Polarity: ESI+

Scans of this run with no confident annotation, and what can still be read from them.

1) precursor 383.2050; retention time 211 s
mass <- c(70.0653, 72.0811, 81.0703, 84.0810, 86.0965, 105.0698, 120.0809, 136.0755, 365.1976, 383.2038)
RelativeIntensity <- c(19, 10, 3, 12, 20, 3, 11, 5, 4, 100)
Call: Small ions: 120.0809 C8H10N+, 105.0698 C8H9+, 86.0965 C5H12N+, 84.0810 C5H10N+, 81.0703 C6H9+, 72.0811 C4H10N+, 70.0653 C4H8N+. Ranked ion formulas (unconfirmed): C14H32N4O6P+ 0.16.

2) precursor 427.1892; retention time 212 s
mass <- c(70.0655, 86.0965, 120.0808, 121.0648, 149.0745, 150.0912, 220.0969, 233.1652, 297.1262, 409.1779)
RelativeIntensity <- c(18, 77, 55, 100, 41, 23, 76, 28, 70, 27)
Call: C20H31N2O6S+; most likely C20H30N2O6S as [M+H]+. No structure assigned. This scan alone may not settle the call.
Peak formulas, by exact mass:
- 70.0655 C4H8N+
- 86.0965 C5H12N+
- 120.0808 C8H10N+
- 121.0648 C8H9O+
- 149.0745 C5H13N2OS+
- 150.0912 C9H12NO+
- 220.0969 C12H14NO3+
- 233.1652 C14H21N2O+
- 297.1262 C14H21N2O3S+
- 409.1779 C20H29N2O5S+

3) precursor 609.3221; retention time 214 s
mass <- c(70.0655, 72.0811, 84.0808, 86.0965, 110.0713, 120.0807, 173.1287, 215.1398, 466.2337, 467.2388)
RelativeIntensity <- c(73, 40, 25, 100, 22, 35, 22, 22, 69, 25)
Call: Tentative composition C31H46N4NaO7+. This ion alone may not settle the call.
Peak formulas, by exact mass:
- 70.0655 C4H8N+
- 72.0811 C4H10N+
- 84.0808 C5H10N+
- 86.0965 C5H12N+
- 110.0713 C5H8N3+
- 120.0807 C8H10N+
- 173.1287 C8H17N2O2+

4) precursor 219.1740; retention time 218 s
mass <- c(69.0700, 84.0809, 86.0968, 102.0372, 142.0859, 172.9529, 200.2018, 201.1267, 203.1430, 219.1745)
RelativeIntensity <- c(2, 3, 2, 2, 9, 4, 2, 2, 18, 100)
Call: Small ions: 69.0700 C5H9+.

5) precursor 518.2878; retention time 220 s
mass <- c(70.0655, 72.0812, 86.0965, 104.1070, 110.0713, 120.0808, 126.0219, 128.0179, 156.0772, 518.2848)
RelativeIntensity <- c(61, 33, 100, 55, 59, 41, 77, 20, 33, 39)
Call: A weak lead: PC 15:0, C23H46NO8P, [M+Na]+. This scan alone may not settle the call.
Peak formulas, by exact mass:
- 70.0655 C4H8N+
- 72.0812 C4H10N+
- 86.0965 C5H12N+
- 104.1070 C5H14NO+
- 120.0808 C8H10N+
- 518.2848 C23H46NNaO8P+ (precursor)

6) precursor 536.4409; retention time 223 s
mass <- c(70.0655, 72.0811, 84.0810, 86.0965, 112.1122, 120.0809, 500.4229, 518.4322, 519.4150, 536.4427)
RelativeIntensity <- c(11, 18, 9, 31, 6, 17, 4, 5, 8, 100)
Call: C31H58N3O4+; most likely C31H57N3O4 as [M+H]+. No structure assigned.
Peak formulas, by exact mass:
- 70.0655 C4H8N+
- 72.0811 C4H10N+
- 84.0810 C5H10N+
- 86.0965 C5H12N+
- 112.1122 C7H14N+
- 120.0809 C8H10N+
- 500.4229 C31H54N3O2+
- 518.4322 C31H56N3O3+
- 519.4150 C31H55N2O4+
- 536.4427 C31H58N3O4+ (precursor)

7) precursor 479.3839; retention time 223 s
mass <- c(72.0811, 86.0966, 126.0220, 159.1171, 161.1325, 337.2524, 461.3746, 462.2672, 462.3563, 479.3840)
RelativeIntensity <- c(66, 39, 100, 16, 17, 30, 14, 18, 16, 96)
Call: [M+H]+ of C28H50N2O4; probably Putrescine-CA, CC(CCC(=O)NCCCCN)C1CCC2C3C(O)CC4CC(O)CCC4(C)C3CC(O)C12C or a near isomer. Class: Steroids and steroid derivatives.
Ranked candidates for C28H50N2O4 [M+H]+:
- 0.15 Putrescine-CA, CC(CCC(=O)NCCCCN)C1CCC2C3C(O)CC4CC(O)CCC4(C)C3CC(O)C12C
- 0.07 CC(CCC(=O)NCCCCN)C1CCC2C3C(O)C(O)C4CC(O)CCC4(C)C3CCC12C (in silico)
- 0.78 other
Peak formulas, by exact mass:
- 72.0811 C4H10N+
- 86.0966 C5H12N+
- 159.1171 C12H15+
- 161.1325 C12H17+
- 461.3746 C28H49N2O3+
- 462.3563 C28H48NO4+
- 479.3840 C28H51N2O4+ (precursor)

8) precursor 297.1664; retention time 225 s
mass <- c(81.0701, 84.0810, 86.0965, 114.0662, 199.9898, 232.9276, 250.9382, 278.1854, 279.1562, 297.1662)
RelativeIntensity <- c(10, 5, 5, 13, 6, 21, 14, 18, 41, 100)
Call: Mass differences fit H2O to 279.1562. Small ions: 114.0662 C4H8N3O+, 86.0965 C5H12N+, 84.0810 C5H10N+, 81.0701 C6H9+.

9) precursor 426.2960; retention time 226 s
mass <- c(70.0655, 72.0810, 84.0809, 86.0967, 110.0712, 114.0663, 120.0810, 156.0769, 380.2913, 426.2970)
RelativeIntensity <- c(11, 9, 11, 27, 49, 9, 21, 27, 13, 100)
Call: C22H40N3O5+; most likely C22H39N3O5 as [M+H]+. No structure assigned. This scan alone may not settle the call.
Ranked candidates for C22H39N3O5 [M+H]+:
- 0.09 O=C(CCCCCCCCC(O)CCCCCCO)NC(Cc1cnc[nH]1)C(=O)O (in silico)
- 0.05 O=C(CC(O)CCCCCCCCCCCCCO)NC(Cc1c[nH]cn1)C(=O)O (in silico)
- 0.86 other
Peak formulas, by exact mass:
- 70.0655 C4H8N+
- 72.0810 C4H10N+
- 84.0809 C5H10N+
- 86.0967 C5H12N+
- 110.0712 C5H8N3+
- 114.0663 C4H8N3O+
- 120.0810 C8H10N+
- 156.0769 C6H10N3O2+
- 380.2913 C21H38N3O3+
- 426.2970 C22H40N3O5+ (precursor)

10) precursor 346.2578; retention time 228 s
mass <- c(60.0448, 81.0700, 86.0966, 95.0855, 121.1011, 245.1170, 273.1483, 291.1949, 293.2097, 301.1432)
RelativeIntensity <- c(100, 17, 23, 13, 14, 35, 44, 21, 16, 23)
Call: Tentative composition C18H36NO5+. This scan alone may not settle the call.
Peak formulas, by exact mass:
- 60.0448 C2H6NO+
- 81.0700 C6H9+
- 86.0966 C5H12N+
- 95.0855 C7H11+
- 121.1011 C9H13+
- 293.2097 C18H29O3+

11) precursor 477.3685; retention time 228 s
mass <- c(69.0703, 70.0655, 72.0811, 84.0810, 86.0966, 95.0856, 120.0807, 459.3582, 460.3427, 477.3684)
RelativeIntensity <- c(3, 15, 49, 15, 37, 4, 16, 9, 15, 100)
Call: C28H49N2O4+; most likely C28H48N2O4 as [M+H]+. No structure assigned.
Peak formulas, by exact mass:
- 69.0703 C5H9+
- 70.0655 C4H8N+
- 72.0811 C4H10N+
- 84.0810 C5H10N+
- 86.0966 C5H12N+
- 95.0856 C7H11+
- 120.0807 C8H10N+
- 459.3582 C28H47N2O3+
- 460.3427 C28H46NO4+
- 477.3684 C28H49N2O4+ (precursor)

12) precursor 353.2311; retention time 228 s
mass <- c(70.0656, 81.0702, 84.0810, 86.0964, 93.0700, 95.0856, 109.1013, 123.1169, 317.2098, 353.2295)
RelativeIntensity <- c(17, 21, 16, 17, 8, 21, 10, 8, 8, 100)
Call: Mass differences fit 2 H2O to 317.2098. Small ions: 123.1169 C9H15+, 109.1013 C8H13+, 95.0856 C7H11+, 93.0700 C7H9+, 86.0964 C5H12N+, 84.0810 C5H10N+, 81.0702 C6H9+, 70.0656 C4H8N+.

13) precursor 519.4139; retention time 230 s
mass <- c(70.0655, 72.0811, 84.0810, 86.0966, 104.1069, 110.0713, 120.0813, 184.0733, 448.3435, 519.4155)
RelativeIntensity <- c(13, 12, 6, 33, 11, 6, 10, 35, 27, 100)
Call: Small ions: 120.0813 C8H10N+, 110.0713 C5H8N3+, 104.1069 C5H14NO+, 86.0966 C5H12N+, 84.0810 C5H10N+, 72.0811 C4H10N+, 70.0655 C4H8N+.

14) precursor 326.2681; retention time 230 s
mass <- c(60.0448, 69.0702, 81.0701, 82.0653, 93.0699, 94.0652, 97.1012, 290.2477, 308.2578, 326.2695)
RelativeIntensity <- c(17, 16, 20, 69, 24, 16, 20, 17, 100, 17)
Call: A weak lead: SPB 19:3;O3, C19H35NO3, [M+H]+.
Peak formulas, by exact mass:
- 60.0448 C2H6NO+
- 69.0702 C5H9+
- 81.0701 C6H9+
- 82.0653 C5H8N+
- 93.0699 C7H9+
- 94.0652 C6H8N+
- 97.1012 C7H13+
- 290.2477 C19H32NO+
- 308.2578 C19H34NO2+
- 326.2695 C19H36NO3+ (precursor)

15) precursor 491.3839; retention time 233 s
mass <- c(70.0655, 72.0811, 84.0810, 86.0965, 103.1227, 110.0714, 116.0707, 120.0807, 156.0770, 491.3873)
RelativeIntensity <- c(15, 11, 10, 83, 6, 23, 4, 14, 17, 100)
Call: C29H51N2O4+; most likely C29H50N2O4 as [M+H]+. No structure assigned. Class: Steroids and steroid derivatives. This scan alone may not settle the call.
Ranked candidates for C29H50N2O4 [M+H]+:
- 0.16 CC(CCC(=O)NCCCCCN)C1CCC2C3C(=O)CC4CC(O)CCC4(C)C3CC(O)C12C (in silico)
- 0.84 other
Peak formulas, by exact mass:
- 70.0655 C4H8N+
- 72.0811 C4H10N+
- 84.0810 C5H10N+
- 86.0965 C5H12N+
- 103.1227 C5H15N2+
- 116.0707 C5H10NO2+
- 120.0807 C8H10N+
- 491.3873 C29H51N2O4+ (precursor)

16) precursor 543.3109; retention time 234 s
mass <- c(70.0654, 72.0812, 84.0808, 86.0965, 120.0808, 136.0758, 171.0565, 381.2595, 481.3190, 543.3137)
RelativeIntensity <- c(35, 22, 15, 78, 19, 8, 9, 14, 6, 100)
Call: Mass differences fit C6H10O5 to 381.2595. Small ions: 136.0758 C8H10NO+, 120.0808 C8H10N+, 86.0965 C5H12N+, 84.0808 C5H10N+, 72.0812 C4H10N+, 70.0654 C4H8N+.

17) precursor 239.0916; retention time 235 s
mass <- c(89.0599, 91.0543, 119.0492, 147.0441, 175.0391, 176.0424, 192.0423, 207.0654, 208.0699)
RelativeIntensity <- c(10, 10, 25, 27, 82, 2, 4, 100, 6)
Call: [M+H]+ of C12H14O5, probably Methyl sinapate, COC(=O)C=Cc1cc(OC)c(O)c(OC)c1. Class: Cinnamic acids and derivatives.
Ranked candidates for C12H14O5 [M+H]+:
- 0.76 Methyl sinapate, COC(=O)C=Cc1cc(OC)c(O)c(OC)c1
- 0.07 methyl 5-hydroxy-4-methoxy-2-(1-methoxyethenyl)benzoate, C=C(OC)c1cc(OC)c(O)cc1C(=O)OC
- 0.17 other
Peak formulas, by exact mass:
- 89.0599 C4H9O2+
- 91.0543 C7H7+ benzyl/tropylium
- 119.0492 C8H7O+
- 147.0441 C9H7O2+ coumaroyl acylium
- 175.0391 C10H7O3+
- 207.0654 C11H11O4+

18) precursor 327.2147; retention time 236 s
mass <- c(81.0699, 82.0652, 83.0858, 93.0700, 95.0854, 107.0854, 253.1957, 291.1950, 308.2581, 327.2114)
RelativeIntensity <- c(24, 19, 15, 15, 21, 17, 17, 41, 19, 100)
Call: Mass differences fit 2 H2O to 291.1950. Small ions: 107.0854 C8H11+, 95.0854 C7H11+, 93.0700 C7H9+, 83.0858 C6H11+, 82.0652 C5H8N+, 81.0699 C6H9+.

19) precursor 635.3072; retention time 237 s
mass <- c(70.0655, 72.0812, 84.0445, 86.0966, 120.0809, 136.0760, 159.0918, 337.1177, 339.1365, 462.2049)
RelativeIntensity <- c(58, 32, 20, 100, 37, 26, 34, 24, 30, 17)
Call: C34H43N4O8+; most likely C34H42N4O8 as [M+H]+. No structure assigned. Class: Tetrapyrroles and derivatives. This scan alone may not settle the call.
Ranked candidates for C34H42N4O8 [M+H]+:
- 0.10 CCC1=C(C)C(Cc2[nH]c(C3c4[nH]c(CC5NC(=O)C(C)=C5CCO)c(C)c4C(=O)C3C(=O)OC)c(CCC(=O)O)c2C)NC1=O (in silico)
- 0.90 other
Peak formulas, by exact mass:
- 70.0655 C4H8N+
- 72.0812 C4H10N+
- 84.0445 C4H6NO+
- 86.0966 C5H12N+
- 120.0809 C8H10N+
- 136.0760 C8H10NO+
- 159.0918 C10H11N2+
- 337.1177 C19H17N2O4+

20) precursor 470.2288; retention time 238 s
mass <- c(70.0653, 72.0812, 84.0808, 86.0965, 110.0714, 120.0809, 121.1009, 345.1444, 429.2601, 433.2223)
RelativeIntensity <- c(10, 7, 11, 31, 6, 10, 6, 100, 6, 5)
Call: Small ions: 121.1009 C9H13+, 120.0809 C8H10N+, 86.0965 C5H12N+, 84.0808 C5H10N+, 72.0812 C4H10N+, 70.0653 C4H8N+. Ranked ion formulas (unconfirmed): C25H32N3O6+ 0.24.

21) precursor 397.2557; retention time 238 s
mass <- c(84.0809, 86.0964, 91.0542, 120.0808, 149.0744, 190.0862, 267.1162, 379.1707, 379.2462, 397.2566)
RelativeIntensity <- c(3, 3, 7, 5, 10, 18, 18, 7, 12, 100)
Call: Mass differences fit H2O to 379.2462. Small ions: 120.0808 C8H10N+, 91.0542 C7H7+, 86.0964 C5H12N+, 84.0809 C5H10N+.

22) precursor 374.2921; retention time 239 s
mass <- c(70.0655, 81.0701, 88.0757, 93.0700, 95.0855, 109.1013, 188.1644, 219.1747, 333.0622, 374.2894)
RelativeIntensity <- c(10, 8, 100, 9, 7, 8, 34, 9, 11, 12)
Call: Tentative composition C20H40NO5+. This scan alone may not settle the call.
Peak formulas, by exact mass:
- 70.0655 C4H8N+
- 81.0701 C6H9+
- 88.0757 C4H10NO+
- 93.0700 C7H9+
- 95.0855 C7H11+
- 109.1013 C8H13+
- 188.1644 C10H22NO2+
- 374.2894 C20H40NO5+ (precursor)

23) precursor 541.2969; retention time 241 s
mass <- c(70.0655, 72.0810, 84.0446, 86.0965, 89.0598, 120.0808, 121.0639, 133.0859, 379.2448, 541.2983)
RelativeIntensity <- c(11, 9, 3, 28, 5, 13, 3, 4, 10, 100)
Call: Mass differences fit C6H10O5 to 379.2448. Small ions: 120.0808 C8H10N+, 89.0598 C4H9O2+, 86.0965 C5H12N+, 84.0446 C4H6NO+, 72.0810 C4H10N+, 70.0655 C4H8N+. Ranked ion formulas (unconfirmed): C23H45N2O12+ 0.38.

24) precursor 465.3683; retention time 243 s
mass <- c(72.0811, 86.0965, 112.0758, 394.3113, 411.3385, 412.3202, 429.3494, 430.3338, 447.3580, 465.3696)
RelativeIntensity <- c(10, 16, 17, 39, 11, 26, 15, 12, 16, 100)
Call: [M+H]+ of C27H48N2O4; probably 1,3-diaminopropane-CA, CC(CCC(=O)NCCCN)C1CCC2C3C(O)CC4CC(O)CCC4(C)C3CC(O)C12C or a near isomer. Class: Steroids and steroid derivatives.
Ranked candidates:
- 0.11 1,3-diaminopropane-CA, CC(CCC(=O)NCCCN)C1CCC2C3C(O)CC4CC(O)CCC4(C)C3CC(O)C12C as [M+H]+
- 0.07 CC(CCC(=O)NCCCN)C1CCC2C3C(O)C(O)C4CC(O)CCC4(C)C3CCC12C as [M+H]+ (in silico)
- 0.05 CC(CCC(=O)NC1CC1)C1CCC2C3C(O)CC4CC(O)CCC4(C)C3CC(O)C12C as [M+NH4]+
- 0.77 other
Peak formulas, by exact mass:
- 72.0811 C4H10N+
- 86.0965 C5H12N+
- 112.0758 C6H10NO+
- 394.3113 C27H40NO+
- 411.3385 C27H43N2O+
- 412.3202 C27H42NO2+
- 429.3494 C27H45N2O2+
- 430.3338 C27H44NO3+
- 447.3580 C27H47N2O3+
- 465.3696 C27H49N2O4+ (precursor)

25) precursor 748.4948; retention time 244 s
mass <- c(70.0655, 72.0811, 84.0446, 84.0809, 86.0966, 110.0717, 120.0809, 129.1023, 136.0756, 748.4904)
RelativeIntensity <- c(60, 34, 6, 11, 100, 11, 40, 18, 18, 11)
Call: Small ions: 129.1023 C6H13N2O+, 120.0809 C8H10N+, 86.0966 C5H12N+, 84.0809 C5H10N+, 84.0446 C4H6NO+, 72.0811 C4H10N+, 70.0655 C4H8N+. Ranked ion formulas (unconfirmed): C37H70N3O12+ 0.12.

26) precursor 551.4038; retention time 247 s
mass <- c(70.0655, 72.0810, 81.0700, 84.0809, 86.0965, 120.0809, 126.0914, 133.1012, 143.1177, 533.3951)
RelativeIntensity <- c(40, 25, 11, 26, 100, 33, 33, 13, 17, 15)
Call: Mass differences fit H2O to 533.3951. Ranked ion formulas (unconfirmed): C31H55N2O6+ 0.62. If right, neutral C31H54N2O6, [M+H]+. Under C31H55N2O6+: fragments: 533.3951 C31H53N2O5+, 143.1177 C7H15N2O+, 133.1012 C10H13+, 126.0914 C7H12NO+, 120.0809 C8H10N+, 86.0965 C5H12N+, 84.0809 C5H10N+, 81.0700 C6H9+, 72.0810 C4H10N+, 70.0655 C4H8N+.

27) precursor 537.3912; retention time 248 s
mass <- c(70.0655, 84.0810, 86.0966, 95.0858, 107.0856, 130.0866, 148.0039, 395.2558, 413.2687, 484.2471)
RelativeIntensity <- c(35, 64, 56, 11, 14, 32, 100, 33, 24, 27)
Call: C30H53N2O6+; most likely C30H52N2O6 as [M+H]+. No structure assigned. Class: Steroids and steroid derivatives. This scan alone may not settle the call.
Peak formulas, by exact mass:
- 70.0655 C4H8N+
- 84.0810 C5H10N+
- 86.0966 C5H12N+
- 95.0858 C7H11+
- 107.0856 C8H11+
- 130.0866 C6H12NO2+
- 395.2558 C21H35N2O5+

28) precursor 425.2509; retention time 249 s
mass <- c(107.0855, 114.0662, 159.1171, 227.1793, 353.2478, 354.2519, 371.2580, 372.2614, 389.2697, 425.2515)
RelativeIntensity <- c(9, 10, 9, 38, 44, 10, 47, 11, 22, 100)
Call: Small ions: 159.1171 C12H15+, 114.0662 C4H8N3O+, 107.0855 C8H11+.

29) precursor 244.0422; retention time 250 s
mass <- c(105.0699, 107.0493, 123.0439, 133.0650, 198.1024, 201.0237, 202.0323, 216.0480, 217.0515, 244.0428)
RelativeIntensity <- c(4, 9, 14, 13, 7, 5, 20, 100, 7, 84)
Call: Tentative composition C13H10NO2S+.
Peak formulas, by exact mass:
- 107.0493 C7H7O+
- 123.0439 C7H7O2+
- 202.0323 C11H8NOS+
- 216.0480 C12H10NOS+
- 244.0428 C13H10NO2S+ (precursor)

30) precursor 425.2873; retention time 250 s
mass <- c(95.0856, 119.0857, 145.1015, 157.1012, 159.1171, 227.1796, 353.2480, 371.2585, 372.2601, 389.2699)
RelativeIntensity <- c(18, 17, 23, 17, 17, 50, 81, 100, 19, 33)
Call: Small ions: 159.1171 C12H15+, 157.1012 C12H13+, 145.1015 C11H13+, 119.0857 C9H11+, 95.0856 C7H11+.

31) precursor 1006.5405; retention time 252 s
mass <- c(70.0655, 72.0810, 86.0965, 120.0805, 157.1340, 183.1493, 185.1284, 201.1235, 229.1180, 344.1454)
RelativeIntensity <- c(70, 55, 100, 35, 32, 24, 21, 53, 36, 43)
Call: Tentative composition C47H76N9O15+.
Peak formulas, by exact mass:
- 70.0655 C4H8N+
- 72.0810 C4H10N+
- 86.0965 C5H12N+
- 120.0805 C8H10N+
- 157.1340 C8H17N2O+
- 183.1493 C10H19N2O+
- 185.1284 C9H17N2O2+
- 201.1235 C9H17N2O3+
- 229.1180 C10H17N2O4+

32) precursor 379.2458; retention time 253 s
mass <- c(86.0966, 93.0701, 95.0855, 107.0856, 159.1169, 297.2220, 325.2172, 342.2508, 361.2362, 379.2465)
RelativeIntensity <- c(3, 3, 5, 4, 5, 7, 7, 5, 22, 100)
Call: Mass differences fit H2O to 361.2362. Small ions: 159.1169 C12H15+, 107.0856 C8H11+, 95.0855 C7H11+, 93.0701 C7H9+, 86.0966 C5H12N+.

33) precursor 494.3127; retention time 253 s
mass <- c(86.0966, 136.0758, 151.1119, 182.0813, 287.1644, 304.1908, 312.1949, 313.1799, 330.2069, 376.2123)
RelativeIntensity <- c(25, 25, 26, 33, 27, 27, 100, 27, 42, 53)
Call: Tentative composition C27H44NO7+. This scan alone may not settle the call.
Peak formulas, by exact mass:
- 86.0966 C5H12N+
- 136.0758 C8H10NO+
- 151.1119 C10H15O+
- 182.0813 C9H12NO3+
- 287.1644 C18H23O3+
- 304.1908 C18H26NO3+
- 312.1949 C17H28O5+•
- 330.2069 C20H28NO3+
- 376.2123 C21H30NO5+

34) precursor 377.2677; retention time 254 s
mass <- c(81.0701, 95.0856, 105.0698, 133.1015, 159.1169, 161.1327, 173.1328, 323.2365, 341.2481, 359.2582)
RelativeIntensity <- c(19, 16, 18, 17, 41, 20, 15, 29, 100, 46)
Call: [M+H-H2O]+ of C23H38O5; best candidate, uncertain: Norcholic acid, CC(CC(=O)O)C1CCC2C3C(O)CC4CC(O)CCC4(C)C3CC(O)C12C. Class: Steroids and steroid derivatives.
Ranked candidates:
- 0.56 Norcholic acid, CC(CC(=O)O)C1CCC2C3C(O)CC4CC(O)CCC4(C)C3CC(O)C12C as [M+H-H2O]+
- 0.06 Noravicholic acid, CC(CC(=O)O)C1C(O)CC2C3C(O)CC4CC(O)CCC4(C)C3CCC21C as [M+H-H2O]+
- 0.05 CC(CC(=O)O)C1CCC2C3C=CC4CC(O)CCC4(C)C3CC(O)C12C as [M+H]+
- 0.03 Norhyocholic acid, CC(CC(=O)O)C1CCC2C3C(O)C(O)C4CC(O)CCC4(C)C3CCC12C as [M+H-H2O]+
- 0.30 other
Peak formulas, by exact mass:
- 81.0701 C6H9+
- 95.0856 C7H11+
- 105.0698 C8H9+
- 133.1015 C10H13+
- 159.1169 C12H15+
- 161.1327 C12H17+
- 173.1328 C13H17+
- 323.2365 C23H31O+
- 341.2481 C23H33O2+
- 359.2582 C23H35O3+
